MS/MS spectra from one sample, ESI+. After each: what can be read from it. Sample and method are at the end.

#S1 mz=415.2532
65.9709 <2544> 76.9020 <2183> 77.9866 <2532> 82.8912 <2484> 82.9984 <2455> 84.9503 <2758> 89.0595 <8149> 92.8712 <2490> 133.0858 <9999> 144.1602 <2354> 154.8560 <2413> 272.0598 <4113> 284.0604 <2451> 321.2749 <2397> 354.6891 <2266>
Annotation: [M+H]+ of C18H38O10, probably Nonaethylene glycol, OCCOCCOCCOCCOCCOCCOCCOCCOCCO. Elutes at 207 s.

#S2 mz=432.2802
87.0436 <484> [C4H7O2+] 89.0592 <8246> [C4H9O2+] 107.0698 <580> [C4H11O3+] 131.0696 <252> 133.0854 <9999> [C6H13O3+] 177.1116 <2580> [C8H17O4+] 221.1376 <274> 239.1479 <217> 371.2244 <206> 415.2521 <463> [C18H39O10+ (NH3 lost)]
Annotation: [M+NH4]+ of C18H38O10, probably Nonaethylene glycol, OCCOCCOCCOCCOCCOCCOCCOCCOCCO. Likely class: Organooxygen compounds. Confidence 0.88. Elutes at 207 s.
Possible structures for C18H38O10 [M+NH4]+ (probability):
  Nonaethylene glycol, OCCOCCOCCOCCOCCOCCOCCOCCOCCO, p=88%
  something else, p=12%

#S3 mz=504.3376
87.0435 <606> [C4H7O2+] 89.0591 <8022> [C4H9O2+] 90.0625 <363> 107.0696 <529> [C4H11O3+] 131.0697 <417> [C6H11O3+] 133.0853 <9999> [C6H13O3+] 134.0886 <701> 177.1114 <2539> [C8H17O4+] 178.1145 <242> 221.1373 <258> 239.1478 <222> 459.2789 <347>
Annotation: [M+NH4]+ of C22H46O11; best candidate, uncertain: CCOCCOCCOCCOCCOCCOCCOCCOCCOCCOCCO. Confidence 0.64. Elutes at 220 s.
Possible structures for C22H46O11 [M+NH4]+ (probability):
  CCOCCOCCOCCOCCOCCOCCOCCOCCOCCOCCO, p=64%
  OCCOCCOCCOCCOCCCCOCCOCCOCCOCCOCCO, p=3%
  something else, p=33%

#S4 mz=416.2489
59.0488 <406> [C3H7O+] 86.0952 <233> 86.9690 <224> 89.0591 <2988> [C4H9O2+] 104.1064 <1108> 117.0540 <9999> [C5H9O3+] 132.1005 <633> 133.0852 <2910> [C6H13O3+] 161.0799 <1118> [C7H13O4+] 177.1121 <869> [C8H17O4+] 221.1346 <253> 273.1223 <2732> 316.1118 <214> 338.0683 <213> 380.1653 <311> 384.1519 <589> 398.1641 <458> 398.2042 <395>
Annotation: [M+NH4]+ of C17H34O10; best candidate, uncertain: COC(=O)COCCOCCOCCOCCOCCOCCOCCO. Confidence 0.66. Elutes at 236 s.
Possible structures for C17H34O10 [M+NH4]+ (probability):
  COC(=O)COCCOCCOCCOCCOCCOCCOCCO, p=66%
  O=C(O)CCOCCOCCOCCOCCOCCOCCOCCO, p=4%
  something else, p=30%

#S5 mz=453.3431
114.0908 <276> 209.1641 <985> [C12H21N2O+] 226.1906 <303> 227.1751 <238> 228.1587 <548> [C12H22NO3+] 322.2476 <2761> [C18H32N3O2+] 323.2517 <581> 339.2741 <215> 340.2574 <735> [C18H34N3O3+] 341.2632 <172> 435.3314 <8197> [C24H43N4O3+ (H2O lost)] 436.3344 <2486> 453.3417 <9999> [C24H45N4O4+ precursor]
Annotation: [M+H]+ of C24H44N4O4; best candidate, uncertain: O=C1CCCCCNC(=O)CCCCCNC(=O)CCCCCNC(=O)CCCCCN1. Likely class: Lactams. Confidence 0.65. Elutes at 237 s.
Possible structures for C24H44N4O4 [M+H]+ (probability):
  O=C1CCCCCNC(=O)CCCCCNC(=O)CCCCCNC(=O)CCCCCN1, p=65%
  something else, p=35%

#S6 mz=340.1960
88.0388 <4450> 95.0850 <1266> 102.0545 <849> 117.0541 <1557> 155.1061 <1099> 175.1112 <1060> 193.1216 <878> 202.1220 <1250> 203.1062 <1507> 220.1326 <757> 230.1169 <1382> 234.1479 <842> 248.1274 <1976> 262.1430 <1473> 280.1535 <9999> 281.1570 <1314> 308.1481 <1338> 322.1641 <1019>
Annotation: Ion formula probably C14H30NO8+. A better scan would help confirm this. Elutes at 237 s.

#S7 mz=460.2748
59.0487 <310> 87.0435 <319> 89.0591 <2700> [C4H9O2+] 117.0540 <9999> [C5H9O3+] 118.0573 <314> 131.0697 <210> 133.0853 <3012> [C6H13O3+] 161.0802 <1291> [C7H13O4+] 177.1114 <693> [C8H17O4+]
Annotation: [M+NH4]+ of C19H38O11, probably COC(=O)COCCOCCOCCOCCOCCOCCOCCOCCO. Confidence 0.74. Elutes at 247 s.
Possible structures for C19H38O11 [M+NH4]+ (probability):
  COC(=O)COCCOCCOCCOCCOCCOCCOCCOCCO, p=74%
  O=C(O)CCOCCOCCOCCOCCOCCOCCOCCOCCO, p=5%
  something else, p=21%

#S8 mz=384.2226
117.0540 <9999> [C5H9O3+] 118.0573 <602> 161.0802 <979> [C7H13O4+] 384.2184 <3049> [C16H34NO9+ precursor]
Annotation: [M+NH4]+ of C16H30O9; best candidate, uncertain: CCOC(=O)CCOCCOCCOCCOCCOCC(=O)OC. Confidence 0.66. Elutes at 255 s.
Possible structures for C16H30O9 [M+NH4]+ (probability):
  CCOC(=O)CCOCCOCCOCCOCCOCC(=O)OC, p=66%
  something else, p=34%

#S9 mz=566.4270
209.1649 <209> 322.2478 <317> [C18H32N3O2+] 323.2519 <232> [C15H35N2O5+] 566.4251 <9999> [C30H56N5O5+ precursor]
Annotation: Ion C30H56N5O5+, likely [M+H]+ of C30H55N5O5; structure open. A better scan would help confirm this. Confidence 0.79. Elutes at 260 s.
Possible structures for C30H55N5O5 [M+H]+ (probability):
  O=C1CCCCCNC(=O)CCCCCNC(=O)CCCCCNC(=O)CCCCCNC(=O)CCCCCN1, p=32%
  something else, p=68%

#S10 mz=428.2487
117.0541 <9999> [C5H9O3+] 122.0956 <761> 161.0800 <1722> [C7H13O4+] 166.9693 <686> 368.1575 <752> 396.1866 <696> 410.2215 <720>
Annotation: Ion C18H38NO10+, likely [M+NH4]+ of C18H34O10; structure open. A better scan would help confirm this. Confidence 0.75. Elutes at 272 s.
Possible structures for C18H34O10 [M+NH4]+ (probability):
  CCOC(=O)CCOCCOCCOCCOCCOCCOCC(=O)OC, p=36%
  something else, p=64%

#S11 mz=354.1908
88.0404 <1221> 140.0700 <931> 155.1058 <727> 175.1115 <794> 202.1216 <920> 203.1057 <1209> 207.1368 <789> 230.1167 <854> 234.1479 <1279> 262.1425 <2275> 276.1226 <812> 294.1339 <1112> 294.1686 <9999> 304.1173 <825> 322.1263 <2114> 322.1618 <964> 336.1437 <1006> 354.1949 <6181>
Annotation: Precursor loses C2H4O2 to 294.1686. Formula candidates: C18H28NO6+ (score 0.79, explains 51%). Assuming C18H28NO6+: assigned ions: 294.1686 C16H24NO4+, 276.1226 C15H18NO4+, 262.1425 C15H20NO3+, 234.1479 C14H20NO2+, 207.1368 C13H19O2+, 203.1057 C13H15O2+, 202.1216 C13H16NO+, 175.1115 C12H15O+, 155.1058 C9H15O2+, 140.0700 C7H10NO2+. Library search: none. Elutes at 293 s.

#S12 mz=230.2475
202.0870 <73> 202.1207 <146> 212.2365 <223> [C14H30N+ (H2O lost)] 230.2470 <9999> [C14H32NO+ precursor]
Annotation: Ion C14H32NO+, likely [M+H]+ of C14H31NO; structure open. Confidence 0.88. Elutes at 307 s.
Possible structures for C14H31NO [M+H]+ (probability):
  14-aminotetradecan-1-ol, NCCCCCCCCCCCCCCO, p=14%
  12-(dimethylamino)dodecan-6-ol, CCCCCC(O)CCCCCCN(C)C, p=8%
  something else, p=78%

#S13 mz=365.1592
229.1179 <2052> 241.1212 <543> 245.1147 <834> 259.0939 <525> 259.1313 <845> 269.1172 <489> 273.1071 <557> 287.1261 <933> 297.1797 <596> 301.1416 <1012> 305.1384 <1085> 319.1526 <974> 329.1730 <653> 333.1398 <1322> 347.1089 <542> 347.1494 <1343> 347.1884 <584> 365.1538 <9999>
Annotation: Precursor loses CH2O2 to 319.1526, CH2O2 + H2O to 301.1416. Formula: undetermined. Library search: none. Elutes at 316 s.

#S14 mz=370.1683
84.0440 <4584> [C4H6NO+] 94.0647 <1641> [C6H8N+] 109.0646 <951> [C7H9O+] 118.0324 <1093> [C4H8NOS+] 127.0748 <2697> [C7H11O2+] 128.0524 <9999> [C6H10NS+] 175.1114 <681> [C12H15O+] 184.0782 <2065> [C9H14NOS+] 220.1344 <660> 254.1217 <850> 310.1460 <835> [C16H24NO3S+ (C2H4O2 lost)] 359.9997 <812> 370.1693 <5968> [C18H28NO5S+ precursor]
Annotation: Ion C18H28NO5S+, likely [M+H]+ of C18H27NO5S; structure open. Confidence 0.82. Elutes at 317 s.

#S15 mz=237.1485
121.0644 <87> [C8H9O+] 133.1008 <74> [C10H13+] 135.0801 <92> [C9H11O+] 137.0594 <112> [C8H9O2+] 139.0751 <88> [C8H11O2+ (C6H10O lost)] 149.1319 <74> [C11H17+ (C3H4O3 lost)] 151.0750 <65> [C9H11O2+ (C5H10O lost)] 153.0907 <66> [C9H13O2+ (C5H8O lost)] 159.1165 <1380> [C12H15+ (C2H6O3 lost)] 161.0959 <91> [C11H13O+ (C3H8O2 lost)] 163.0751 <268> [C10H11O2+ (C4H10O lost)] 173.1323 <95> [C13H17+ (CH2O2 + H2O lost)] 177.1270 <551> [C12H17O+ (C2H4O2 lost)] 181.0856 <965> [C10H13O3+ (C4H8 lost)] 191.1427 <83> [C13H19O+ (CH2O2 lost)] 201.1269 <114> [C14H17O+ (2 H2O lost)] 219.1375 <601> [C14H19O2+ (H2O lost)] 237.1478 <9999> [C14H21O3+ precursor]
Annotation: Ion C14H21O3+, likely [M+H]+ of C14H20O3; structure open. Confidence 0.87. Elutes at 322 s.

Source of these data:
Source given for the study: environmental samples
Instrument: LTQ Orbitrap Elite
Study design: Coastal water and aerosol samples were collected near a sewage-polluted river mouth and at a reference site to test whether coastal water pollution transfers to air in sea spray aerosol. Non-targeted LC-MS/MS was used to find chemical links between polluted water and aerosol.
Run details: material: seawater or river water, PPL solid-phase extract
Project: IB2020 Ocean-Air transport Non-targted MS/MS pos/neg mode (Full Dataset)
